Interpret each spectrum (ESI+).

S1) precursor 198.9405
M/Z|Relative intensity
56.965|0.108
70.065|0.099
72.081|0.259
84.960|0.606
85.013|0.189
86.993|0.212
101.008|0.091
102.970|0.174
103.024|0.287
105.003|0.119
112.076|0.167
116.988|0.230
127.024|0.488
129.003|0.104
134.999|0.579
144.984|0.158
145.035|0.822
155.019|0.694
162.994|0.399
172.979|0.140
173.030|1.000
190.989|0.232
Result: Unassigned. RT = 42 s

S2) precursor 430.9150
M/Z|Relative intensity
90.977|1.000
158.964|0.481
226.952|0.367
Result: Reads as salt cluster ion (C6H6O12Na7+). Estimated probability 0.84. RT = 46 s

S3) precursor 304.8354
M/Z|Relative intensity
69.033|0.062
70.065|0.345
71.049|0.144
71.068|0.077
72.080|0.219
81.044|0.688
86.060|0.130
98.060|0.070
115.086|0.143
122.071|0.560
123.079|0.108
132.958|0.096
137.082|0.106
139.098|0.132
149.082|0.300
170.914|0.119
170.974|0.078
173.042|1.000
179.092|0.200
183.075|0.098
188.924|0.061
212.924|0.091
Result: Fragments with one fitting formula: 98.060 C5H8NO+, 86.060 C4H8NO+, 81.044 C4H5N2+, 72.080 C4H10N+, 70.065 C4H8N+, 69.033 C4H5O+. Possible markers: 70.065 (proline immonium). RT = 48 s

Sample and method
Species: Burkholderia
MS platform: Orbitrap ID-X
Method: Orbitrap ID-X LC-MS/MS
Medium: M9
Extract: butanol
Project: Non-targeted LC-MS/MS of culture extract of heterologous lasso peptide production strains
